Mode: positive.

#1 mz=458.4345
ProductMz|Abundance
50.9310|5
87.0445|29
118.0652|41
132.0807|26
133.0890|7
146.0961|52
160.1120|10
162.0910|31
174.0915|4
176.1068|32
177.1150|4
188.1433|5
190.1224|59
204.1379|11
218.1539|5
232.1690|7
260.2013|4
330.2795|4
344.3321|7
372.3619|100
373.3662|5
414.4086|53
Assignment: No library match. Formula candidates: C31H56NO+, score 0.86. Top candidate: [M+H]+ of C31H55NO. Under C31H56NO+: peaks explained: 414.4086 C29H52N+, 372.3619 C26H46N+, 344.3321 C24H42N+, 330.2795 C22H36NO+, 260.2013 C17H26NO+, 232.1690 C15H22NO+, 218.1539 C14H20NO+, 204.1379 C13H18NO+, 190.1224 C12H16NO+, 188.1433 C13H18N+, 176.1068 C11H14NO+, 162.0910 C10H12NO+, 160.1120 C11H14N+, 146.0961 C10H12N+, 132.0807 C9H10N+, 118.0652 C8H8N+. Collision energy 27.5.

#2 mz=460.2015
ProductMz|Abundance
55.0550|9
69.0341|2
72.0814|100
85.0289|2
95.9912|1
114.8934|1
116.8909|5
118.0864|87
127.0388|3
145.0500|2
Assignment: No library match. Formula candidates: C17H34NO13+, score 0.85. Small ions: 118.0864 C5H12NO2+, 72.0814 C4H10N+. Collision energy 27.5.

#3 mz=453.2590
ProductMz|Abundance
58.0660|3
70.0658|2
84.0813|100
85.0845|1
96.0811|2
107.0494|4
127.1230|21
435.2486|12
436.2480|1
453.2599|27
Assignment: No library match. Formula candidates: C23H37N2O7+, score 0.88. Top candidate: [M+H]+ of C23H36N2O7. Under C23H37N2O7+: fragment formulas: 435.2486 C23H35N2O6+, 127.1230 C7H15N2+, 107.0494 C7H7O+, 84.0813 C5H10N+. Mass differences fit H2O to 435.2486. Collision energy 27.5.

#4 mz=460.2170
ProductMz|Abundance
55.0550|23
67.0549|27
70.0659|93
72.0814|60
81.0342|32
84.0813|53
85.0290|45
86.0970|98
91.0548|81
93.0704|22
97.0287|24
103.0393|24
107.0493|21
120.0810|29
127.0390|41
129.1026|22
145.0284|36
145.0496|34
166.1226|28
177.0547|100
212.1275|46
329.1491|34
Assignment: Best ion formula, uncertain: C21H34NO10+. Collision energy 27.5.
Peak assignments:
- 55.0550 C4H7+
- 67.0549 C5H7+
- 81.0342 C5H5O+
- 85.0290 C4H5O2+
- 91.0548 C7H7+
- 93.0704 C7H9+
- 97.0287 C5H5O2+
- 103.0393 C4H7O3+
- 107.0493 C7H7O+
- 127.0390 C6H7O3+
- 145.0284 C9H5O2+
- 145.0496 C6H9O4+
- 166.1226 C10H16NO+
- 177.0547 C10H9O3+
- 212.1275 C11H18NO3+

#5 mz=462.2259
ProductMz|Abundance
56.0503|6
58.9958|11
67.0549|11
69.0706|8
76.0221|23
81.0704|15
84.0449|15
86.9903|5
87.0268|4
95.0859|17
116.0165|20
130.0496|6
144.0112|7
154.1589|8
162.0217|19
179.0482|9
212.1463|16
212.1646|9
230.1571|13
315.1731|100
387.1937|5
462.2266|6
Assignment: Likely CCCCCCCCCC(=O)NC(CCC(=O)NC(CS)C(=O)NCC(=O)O)C(=O)O or a close isomer (C20H35N3O7S, [M+H]+). Likely class: Carboxylic acids and derivatives. Collision energy 27.5.
Peak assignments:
- 56.0503 C3H6N+
- 58.9958 C2H3S+
- 67.0549 C5H7+
- 69.0706 C5H9+
- 76.0221 C2H6NS+
- 81.0704 C6H9+
- 84.0449 C4H6NO+
- 86.9903 C3H3OS+
- 87.0268 C4H7S+
- 95.0859 C7H11+
- 116.0165 C4H6NOS+
- 130.0496 C5H8NO3+
- 144.0112 C5H6NO2S+
- 154.1589 C10H20N+
- 162.0217 C5H8NO3S+
- 179.0482 C5H11N2O3S+
- 212.1463 C12H22NS+
- 212.1646 C12H22NO2+
- 230.1571 C12H24NOS+
- 315.1731 C15H27N2O3S+
- 462.2266 precursor

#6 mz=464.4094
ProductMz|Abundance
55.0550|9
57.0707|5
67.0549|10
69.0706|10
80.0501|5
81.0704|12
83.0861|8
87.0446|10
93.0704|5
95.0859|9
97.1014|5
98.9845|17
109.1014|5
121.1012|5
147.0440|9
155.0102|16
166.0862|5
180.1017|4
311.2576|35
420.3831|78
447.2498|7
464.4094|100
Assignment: Best ion formula, uncertain: C29H54NO3+. Collision energy 27.5.
Structure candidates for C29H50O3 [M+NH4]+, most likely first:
- Tocopherylquinone, CC1=C(C)C(=O)C(CCC(C)(O)CCCC(C)CCCC(C)CCCC(C)C)=C(C)C1=O 11%
- CCCCCCCCCCCCCCCCC(C)(O)CCC1=C(C)C(=O)C(C)=C(C)C1=O 3%
- none of these 86%
Peak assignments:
- 55.0550 C4H7+
- 57.0707 C4H9+
- 67.0549 C5H7+
- 69.0706 C5H9+
- 80.0501 C5H6N+
- 81.0704 C6H9+
- 83.0861 C6H11+
- 87.0446 C4H7O2+
- 93.0704 C7H9+
- 95.0859 C7H11+
- 97.1014 C7H13+
- 109.1014 C8H13+
- 121.1012 C9H13+
- 147.0440 C9H7O2+
- 166.0862 C9H12NO2+
- 180.1017 C10H14NO2+
- 311.2576 C19H35O3+
- 420.3831 C27H50NO2+ (C2H4O lost)
- 464.4094 precursor

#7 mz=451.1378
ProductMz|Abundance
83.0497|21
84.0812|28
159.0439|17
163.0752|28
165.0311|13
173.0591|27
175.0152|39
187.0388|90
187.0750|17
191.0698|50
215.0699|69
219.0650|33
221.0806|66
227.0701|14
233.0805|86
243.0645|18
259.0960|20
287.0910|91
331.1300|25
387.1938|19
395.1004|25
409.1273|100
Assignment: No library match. No confident formula. Mass differences fit C2H2O to 409.1273. Small ions: 84.0812 C5H10N+, 83.0497 C5H7O+. Possible markers: 84.0812 (lysine or pipecolate immonium). Collision energy 27.5.

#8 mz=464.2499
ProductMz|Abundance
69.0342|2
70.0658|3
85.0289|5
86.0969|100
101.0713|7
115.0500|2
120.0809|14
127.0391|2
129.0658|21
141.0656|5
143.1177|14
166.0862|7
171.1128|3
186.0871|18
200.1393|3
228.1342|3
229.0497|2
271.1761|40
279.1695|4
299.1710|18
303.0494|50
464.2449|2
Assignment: Ion C22H34N5O6+, likely [M+H]+ of C22H33N5O6; structure open. Collision energy 27.5.
Structure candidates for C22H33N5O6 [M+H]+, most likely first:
- CCC(C)C(NC(=O)CNC(=O)C(N)CCC(N)=O)C(=O)NC(Cc1ccccc1)C(=O)O (in silico) 8%
- CC(C)CC(NC(=O)CNC(=O)C(N)CCC(N)=O)C(=O)NC(Cc1ccccc1)C(=O)O (in silico) 3%
- none of these 89%
Peak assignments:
- 85.0289 C4H5O2+
- 86.0969 C5H12N+
- 101.0713 C4H9N2O+
- 120.0809 C8H10N+
- 129.0658 C5H9N2O2+
- 141.0656 C6H9N2O2+
- 143.1177 C7H15N2O+
- 166.0862 C9H12NO2+
- 186.0871 C7H12N3O3+
- 271.1761 C12H23N4O3+
- 299.1710 C13H23N4O4+

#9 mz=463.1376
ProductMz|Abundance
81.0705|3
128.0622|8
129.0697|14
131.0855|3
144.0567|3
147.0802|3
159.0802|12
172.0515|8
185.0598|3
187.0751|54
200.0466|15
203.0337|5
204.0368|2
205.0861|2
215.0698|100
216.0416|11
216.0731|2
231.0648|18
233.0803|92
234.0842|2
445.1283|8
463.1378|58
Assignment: Best ion formula, uncertain: C26H23O8+. Collision energy 27.5.
Peak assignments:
- 129.0697 C10H9+
- 159.0802 C11H11O+
- 187.0751 C12H11O2+
- 200.0466 C12H8O3+•
- 203.0337 C11H7O4+
- 215.0698 C13H11O3+
- 216.0416 C12H8O4+•
- 231.0648 C13H11O4+
- 233.0803 C13H13O4+
- 445.1283 C26H21O7+ (H2O lost)
- 463.1378 precursor

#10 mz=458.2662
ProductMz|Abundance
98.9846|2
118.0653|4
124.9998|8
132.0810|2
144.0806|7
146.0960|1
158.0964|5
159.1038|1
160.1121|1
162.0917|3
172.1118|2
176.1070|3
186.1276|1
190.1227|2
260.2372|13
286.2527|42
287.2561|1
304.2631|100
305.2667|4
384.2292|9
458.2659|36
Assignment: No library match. Formula candidates: C23H41NO6P+, score 0.72. Top candidate: [M+H]+ of C23H40NO6P. Under C23H41NO6P+: peaks explained: 384.2292 C20H35NO4P+, 304.2631 C20H34NO+, 286.2527 C20H32N+, 260.2372 C18H30N+, 158.0964 C11H12N+, 144.0806 C10H10N+, 124.9998 C2H6O4P+. Collision energy 27.5.

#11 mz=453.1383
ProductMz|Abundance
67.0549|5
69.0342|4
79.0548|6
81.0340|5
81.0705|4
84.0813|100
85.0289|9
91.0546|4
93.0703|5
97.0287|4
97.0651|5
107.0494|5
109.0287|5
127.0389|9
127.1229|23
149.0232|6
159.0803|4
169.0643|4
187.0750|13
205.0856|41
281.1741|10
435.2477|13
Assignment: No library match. No confident formula. Small ions: 127.1229 C7H15N2+, 127.0389 C6H7O3+, 109.0287 C6H5O2+, 107.0494 C7H7O+, 97.0651 C6H9O+, 93.0703 C7H9+, 85.0289 C4H5O2+, 84.0813 C5H10N+, 79.0548 C6H7+. Possible markers: 84.0813 (lysine or pipecolate immonium). Collision energy 27.5.

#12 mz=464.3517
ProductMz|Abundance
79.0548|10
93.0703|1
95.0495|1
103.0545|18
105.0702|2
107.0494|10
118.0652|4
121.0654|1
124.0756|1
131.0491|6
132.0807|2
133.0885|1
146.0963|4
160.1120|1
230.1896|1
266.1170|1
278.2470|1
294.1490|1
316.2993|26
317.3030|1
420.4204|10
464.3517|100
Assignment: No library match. No confident formula. Small ions: 146.0963 C10H12N+, 132.0807 C9H10N+, 124.0756 C7H10NO+, 118.0652 C8H8N+, 107.0494 C7H7O+, 105.0702 C8H9+, 103.0545 C8H7+, 93.0703 C7H9+, 79.0548 C6H7+. Collision energy 27.5.

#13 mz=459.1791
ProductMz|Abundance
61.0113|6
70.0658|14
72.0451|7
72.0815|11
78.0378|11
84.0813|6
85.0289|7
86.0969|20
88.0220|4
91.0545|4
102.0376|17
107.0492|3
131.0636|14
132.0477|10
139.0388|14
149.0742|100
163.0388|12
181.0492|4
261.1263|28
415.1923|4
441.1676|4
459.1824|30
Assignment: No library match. Formula candidates: C20H31N2O8S+, score 0.71. Top candidate: [M+H]+ of C20H30N2O8S. Under C20H31N2O8S+: fragment formulas: 261.1263 C11H21N2O3S+, 181.0492 C9H9O4+, 163.0388 C9H7O3+, 149.0742 C5H13N2OS+, 139.0388 C7H7O3+, 132.0477 C5H10NOS+, 131.0636 C5H11N2S+, 102.0376 C4H8NS+, 88.0220 C3H6NS+, 86.0969 C5H12N+, 85.0289 C4H5O2+, 84.0813 C5H10N+, 78.0378 C2H8NS+, 72.0815 C4H10N+, 72.0451 C3H6NO+, 70.0658 C4H8N+, 61.0113 C2H5S+. Collision energy 27.5.

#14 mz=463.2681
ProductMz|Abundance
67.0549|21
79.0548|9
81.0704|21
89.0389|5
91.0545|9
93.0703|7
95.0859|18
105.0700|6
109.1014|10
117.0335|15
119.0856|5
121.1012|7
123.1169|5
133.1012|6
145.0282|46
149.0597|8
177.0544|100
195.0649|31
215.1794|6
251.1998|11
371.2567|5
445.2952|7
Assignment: Best ion formula, uncertain: C26H39O7+. Collision energy 27.5.
Peak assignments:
- 67.0549 C5H7+
- 79.0548 C6H7+
- 81.0704 C6H9+
- 89.0389 C7H5+
- 91.0545 C7H7+
- 93.0703 C7H9+
- 95.0859 C7H11+
- 105.0700 C8H9+
- 109.1014 C8H13+
- 117.0335 C8H5O+
- 119.0856 C9H11+
- 121.1012 C9H13+
- 123.1169 C9H15+
- 133.1012 C10H13+
- 145.0282 C9H5O2+
- 149.0597 C9H9O2+
- 177.0544 C10H9O3+
- 195.0649 C10H11O4+
- 215.1794 C16H23+

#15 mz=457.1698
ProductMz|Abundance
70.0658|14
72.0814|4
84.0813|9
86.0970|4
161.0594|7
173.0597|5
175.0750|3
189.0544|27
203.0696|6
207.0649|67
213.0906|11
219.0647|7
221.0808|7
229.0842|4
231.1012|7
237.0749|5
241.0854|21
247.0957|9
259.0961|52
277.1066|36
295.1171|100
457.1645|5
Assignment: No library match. No confident formula. Mass differences fit C6H10O5 to 295.1171, C6H12O6 to 277.1066. Small ions: 84.0813 C5H10N+, 70.0658 C4H8N+. Collision energy 27.5.

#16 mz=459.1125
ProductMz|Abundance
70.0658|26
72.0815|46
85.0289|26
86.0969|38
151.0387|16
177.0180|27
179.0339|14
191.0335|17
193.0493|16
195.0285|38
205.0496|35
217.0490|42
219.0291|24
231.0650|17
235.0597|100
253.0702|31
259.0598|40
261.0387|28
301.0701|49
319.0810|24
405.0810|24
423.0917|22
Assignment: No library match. No confident formula. Mass differences fit 2 H2O to 423.0917, 3 H2O to 405.0810. Small ions: 86.0969 C5H12N+, 85.0289 C4H5O2+, 72.0815 C4H10N+, 70.0658 C4H8N+. Possible markers: 86.0969 (leucine or isoleucine immonium), 70.0658 (proline immonium). Collision energy 27.5.

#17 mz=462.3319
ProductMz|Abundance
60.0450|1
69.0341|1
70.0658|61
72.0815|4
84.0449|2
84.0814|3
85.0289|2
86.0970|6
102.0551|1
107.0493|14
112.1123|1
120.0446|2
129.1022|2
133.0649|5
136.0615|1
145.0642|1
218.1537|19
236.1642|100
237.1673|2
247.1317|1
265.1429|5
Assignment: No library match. Formula candidates: C26H44N3O4+, score 0.63. Top candidate: [M+H]+ of C26H43N3O4. Under C26H44N3O4+: assigned ions: 265.1429 C15H21O4+, 236.1642 C14H22NO2+, 218.1537 C14H20NO+, 133.0649 C9H9O+, 107.0493 C7H7O+, 86.0970 C5H12N+, 70.0658 C4H8N+. Collision energy 27.5.

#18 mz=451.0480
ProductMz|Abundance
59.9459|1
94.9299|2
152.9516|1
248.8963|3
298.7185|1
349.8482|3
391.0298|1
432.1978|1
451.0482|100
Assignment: Reads as inorganic or metal-containing ion. Collision energy 27.5.

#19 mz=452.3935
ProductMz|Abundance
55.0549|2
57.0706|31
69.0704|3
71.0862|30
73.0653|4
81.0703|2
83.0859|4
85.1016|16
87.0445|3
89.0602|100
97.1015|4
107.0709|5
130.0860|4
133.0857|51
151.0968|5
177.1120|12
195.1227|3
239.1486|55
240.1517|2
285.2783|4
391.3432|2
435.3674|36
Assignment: Tentatively CCCCCCCCCCCCCCOCCOCCOCCOCCOCCO or a related isomer (C24H50O6, [M+NH4]+). Collision energy 27.5.
Structure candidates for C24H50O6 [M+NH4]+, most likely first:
- CCCCCCCCCCCCCCOCCOCCOCCOCCOCCO 55%
- none of these 45%
Peak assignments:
- 57.0706 C4H9+
- 71.0862 C5H11+
- 73.0653 C4H9O+
- 83.0859 C6H11+
- 85.1016 C6H13+
- 97.1015 C7H13+
- 107.0709 C4H11O3+
- 151.0968 C6H15O4+
- 239.1486 C10H23O6+
- 435.3674 C24H51O6+ (NH3 lost)

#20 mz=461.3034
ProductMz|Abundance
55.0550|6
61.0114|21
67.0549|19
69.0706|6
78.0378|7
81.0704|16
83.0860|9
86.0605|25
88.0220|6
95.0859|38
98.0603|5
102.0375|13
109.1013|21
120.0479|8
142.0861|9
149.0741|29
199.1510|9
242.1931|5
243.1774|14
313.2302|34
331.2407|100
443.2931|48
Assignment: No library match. Formula candidates: C23H45N2O5S+, score 0.41. Mass differences fit H2O to 443.2931. Small ions: 109.1013 C8H13+, 98.0603 C5H8NO+, 95.0859 C7H11+, 86.0605 C4H8NO+, 83.0860 C6H11+, 81.0704 C6H9+, 69.0706 C5H9+, 67.0549 C5H7+, 55.0550 C4H7+. Collision energy 27.5.

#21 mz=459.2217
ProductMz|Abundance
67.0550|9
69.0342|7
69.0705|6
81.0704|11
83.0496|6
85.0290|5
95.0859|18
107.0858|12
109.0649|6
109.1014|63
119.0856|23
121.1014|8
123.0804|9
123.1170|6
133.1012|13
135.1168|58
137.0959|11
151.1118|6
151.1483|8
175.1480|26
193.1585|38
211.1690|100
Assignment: Tentatively CC1=CC(=O)CC(C)(C)C1CCC(C)OC1OC(COC(=O)CC(=O)O)C(O)C(O)C1O or a related isomer (C22H34O10, [M+H]+). Likely class: Fatty Acyls. Collision energy 27.5.
Structure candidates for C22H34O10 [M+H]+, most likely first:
- CC1=CC(=O)CC(C)(C)C1CCC(C)OC1OC(COC(=O)CC(=O)O)C(O)C(O)C1O 69%
- none of these 31%
Peak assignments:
- 67.0550 C5H7+
- 69.0342 C4H5O+
- 69.0705 C5H9+
- 81.0704 C6H9+
- 83.0496 C5H7O+
- 85.0290 C4H5O2+
- 95.0859 C7H11+
- 107.0858 C8H11+
- 109.0649 C7H9O+
- 109.1014 C8H13+
- 119.0856 C9H11+
- 121.1014 C9H13+
- 123.0804 C8H11O+
- 123.1170 C9H15+
- 133.1012 C10H13+
- 135.1168 C10H15+
- 137.0959 C9H13O+
- 151.1118 C10H15O+
- 151.1483 C11H19+
- 175.1480 C13H19+
- 193.1585 C13H21O+
- 211.1690 C13H23O2+

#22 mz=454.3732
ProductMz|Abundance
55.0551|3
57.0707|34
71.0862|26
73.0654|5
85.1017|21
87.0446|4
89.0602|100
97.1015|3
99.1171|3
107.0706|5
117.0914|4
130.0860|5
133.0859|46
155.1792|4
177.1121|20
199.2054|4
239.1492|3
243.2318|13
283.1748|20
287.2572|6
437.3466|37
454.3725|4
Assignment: Tentatively CCCCCCCCCCCOCCOCCOCCOCCOCCOCCO or a related isomer (C23H48O7, [M+NH4]+). Likely class: Organooxygen compounds. Collision energy 27.5.
Structure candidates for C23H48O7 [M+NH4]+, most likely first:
- CCCCCCCCCCCOCCOCCOCCOCCOCCOCCO 66%
- none of these 34%
Peak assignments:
- 57.0707 C4H9+
- 71.0862 C5H11+
- 73.0654 C4H9O+
- 85.1017 C6H13+
- 89.0602 C4H9O2+
- 107.0706 C4H11O3+
- 133.0859 C6H13O3+
- 177.1121 C8H17O4+
- 199.2054 C13H27O+
- 243.2318 C15H31O2+
- 283.1748 C12H27O7+
- 437.3466 C23H49O7+ (NH3 lost)
- 454.3725 precursor

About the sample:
Species named by the depositors: Coriandrum sativum
Mass spectrometer: Q Exactive
Study: Reference metabolome of Coriandrum sativum, several tissues, redundant spectra removed
